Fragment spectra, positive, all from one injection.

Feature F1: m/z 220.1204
148.0624 / 999 [C6H6N5+ (piece *CNc1nc[nH]c2ncnc1-2)], 220.1195 / 551 [precursor], 160.0623 / 393 [C7H6N5+ (C3H8O lost)], 136.0627 / 176 [C5H6N5+ protonated adenine], 202.1091 / 133 [C10H12N5+ (H2O lost)], 119.0350 / 88 [C5H3N4+ (piece *c1nc[nH]c2ncnc1-2)], 149.0644 / 62, 162.0775 / 55 [C7H8N5+ (C3H6O lost)], 134.9583 / 42, 185.0822 / 28, 186.0807 / 27
Assignment: Likely Zeatin, CC(=CCNc1nc[nH]c2ncnc1-2)CO (C10H13N5O, [M+H]+). Likely class: Imidazopyrimidines. Eluted at 21 s.
Chance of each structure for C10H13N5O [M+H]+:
- Zeatin, CC(=CCNc1nc[nH]c2ncnc1-2)CO (0.89)
- none of these (0.11)

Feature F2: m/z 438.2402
438.2388 / 999 [precursor], 421.2137 / 699 [C25H29N2O4+ (NH3 lost)], 422.2157 / 183, 155.1192 / 140, 172.1466 / 139, 251.0689 / 131 [C14H9N3O2+•], 156.1228 / 87, 420.2332 / 86, 350.1375 / 84, 293.0841 / 80, 225.0931 / 64, 349.1560 / 52 [C21H21N2O3+ (C4H11NO lost)], 292.0995 / 51, 253.0871 / 47 [C16H13O3+], 291.0783 / 47, 364.1594 / 45, 252.0757 / 44, 423.2294 / 44, 305.1179 / 42 [C20H17O3+], 339.1672 / 42
Assignment: Best ion formula, uncertain: C25H32N3O4+. A better scan would help confirm this. Eluted at 217 s.
Chance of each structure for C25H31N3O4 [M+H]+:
- Lunarine, O=C1CCC23C=CC(=O)NCCCCNCCCNC(=O)C=Cc4ccc(c2c4)OC3C1 (0.09)
- O=C1CCC23C=CC(=O)NCCCNCCCCNC(=O)C=Cc4ccc(c2c4)OC3C1 (0.04)
- none of these (0.87)

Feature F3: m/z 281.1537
107.0494 / 999 [C7H7O+], 133.0648 / 402 [C9H9O+], 98.9757 / 367, 207.0340 / 194, 187.1109 / 169, 108.0524 / 160, 158.9977 / 135, 161.0979 / 96, 145.0649 / 92 [C10H9O+], 163.0042 / 84, 147.0804 / 70 [C10H11O+], 189.0226 / 69, 116.9864 / 65, 119.0875 / 50, 225.0457 / 49, 177.0079 / 46, 79.0560 / 44, 249.0754 / 41, 169.0594 / 36, 134.0741 / 34, 223.0741 / 33, 199.0260 / 33, 148.0840 / 31
Assignment: Ion C19H21O2+, likely [M+H]+ of C19H20O2; structure open. A better scan would help confirm this. Eluted at 252 s.

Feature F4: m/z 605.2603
321.1703 / 999 [C18H25O5+], 275.1649 / 941 [C17H23O3+], 303.0872 / 664 [C16H15O6+], 123.0443 / 471 [C7H7O2+], 153.0538 / 334, 303.1592 / 308 [C18H23O4+], 322.1714 / 255, 163.0395 / 217 [C9H7O3+], 276.1655 / 190, 165.0536 / 178, 333.1697 / 170 [C19H25O5+], 473.2224 / 167, 304.0902 / 159, 151.0387 / 155 [C8H7O3+], 285.0757 / 141 [C16H13O5+], 455.2066 / 139 [C26H31O7+], 179.0726 / 63, 152.0459 / 60, 139.0368 / 58, 474.2154 / 52, 163.1139 / 49, 287.1664 / 49
Assignment: Best ion formula, uncertain: C31H41O12+. Eluted at 276 s.

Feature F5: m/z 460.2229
204.0628 / 999 [C9H11NNaO3+], 430.3307 / 219, 331.1633 / 207 [C16H24N2NaO4+], 460.2241 / 103 [precursor], 205.0705 / 82, 206.0816 / 51 [C11H12NO3+]
Assignment: Best ion formula, uncertain: C25H31N3NaO4+. Another ion of the same compound would help confirm this. Eluted at 304 s.

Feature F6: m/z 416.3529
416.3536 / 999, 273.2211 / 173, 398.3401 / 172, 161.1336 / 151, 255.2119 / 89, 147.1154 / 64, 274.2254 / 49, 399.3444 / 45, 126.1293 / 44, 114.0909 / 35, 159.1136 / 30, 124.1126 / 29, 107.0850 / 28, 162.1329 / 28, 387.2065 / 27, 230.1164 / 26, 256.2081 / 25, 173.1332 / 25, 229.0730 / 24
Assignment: Composition C27H46NO2+; not identified further. A better scan would help confirm this. Eluted at 334 s.

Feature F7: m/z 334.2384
334.2372 / 999 [precursor], 123.0446 / 351 [C7H7O2+], 86.0968 / 195 [C5H12N+], 224.2018 / 79 [C14H26NO+], 213.0424 / 53
Assignment: Ion C20H32NO3+, likely [M+H]+ of C20H31NO3; structure open. Eluted at 377 s.

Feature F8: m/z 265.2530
95.0857 / 999 [C7H11+], 135.1168 / 979 [C10H15+], 121.1014 / 907 [C9H13+], 81.0702 / 807 [C6H9+], 107.0858 / 735 [C8H11+], 93.0697 / 694 [C7H9+], 83.0863 / 581 [C6H11+], 109.1012 / 543 [C8H13+], 97.1019 / 531 [C7H13+], 149.1331 / 483 [C11H17+], 79.0541 / 470 [C6H7+], 265.2523 / 394 [precursor], 97.0651 / 361 [C6H9O+], 247.2430 / 357 [C18H31+ (H2O lost)], 69.0704 / 317 [C5H9+], 163.1477 / 287 [C12H19+], 111.0801 / 245 [C7H11O+], 123.1171 / 201 [C9H15+], 67.0545 / 188 [C5H7+], 177.1639 / 172 [C13H21+ (C5H12O lost)], 91.0560 / 149, 83.0502 / 118 [C5H7O+], 136.1201 / 112, 165.1641 / 111 [C12H21+], 111.1151 / 107, 125.0955 / 105 [C8H13O+], 139.1129 / 105 [C9H15O+], 151.1473 / 89, 80.0582 / 84, 137.1316 / 84, 122.1042 / 81, 241.1090 / 80, 205.1972 / 74, 105.0697 / 66 [C8H9+], 153.1279 / 65 [C10H17O+], 209.1876 / 58
Assignment: Composition C18H33O+; not identified further. Likely class: Fatty Acyls. Eluted at 464 s.

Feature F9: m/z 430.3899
311.2953 / 999 [C20H39O2+], 312.2965 / 233, 151.0743 / 120, 157.0863 / 57 [C8H13O3+], 152.0800 / 54, 428.3759 / 47
Assignment: [M]+ of C25H52NO4; a weak lead is bis(2-hydroxyethyl)-methyl-(2-octadecanoyloxyethyl)azanium, CCCCCCCCCCCCCCCCCC(=O)OCC[N+](C)(CCO)CCO or something close to it. Eluted at 487 s.
Chance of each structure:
- bis(2-hydroxyethyl)-methyl-(2-octadecanoyloxyethyl)azanium, CCCCCCCCCCCCCCCCCC(=O)OCC[N+](C)(CCO)CCO as [M]+ (0.61)
- 2-(2-prop-2-enoxyethoxy)ethyl octadecanoate, C=CCOCCOCCOC(=O)CCCCCCCCCCCCCCCCC as [M+NH4]+ (0.04)
- 2-[2-[2-(methylamino)ethoxy]ethoxy]ethyl octadecanoate, CCCCCCCCCCCCCCCCCC(=O)OCCOCCOCCNC as [M+H]+ (0.03)
- none of these (0.32)

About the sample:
Source: Homo sapiens
Instrument: maXis
Study design: Human fecal samples analysed by untargeted LC-MS metabolomics.
Preparation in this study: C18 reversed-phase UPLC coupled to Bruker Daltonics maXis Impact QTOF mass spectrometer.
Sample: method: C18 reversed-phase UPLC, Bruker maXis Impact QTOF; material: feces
Project: ONR - Human- QTOF
Keywords: human, fecal
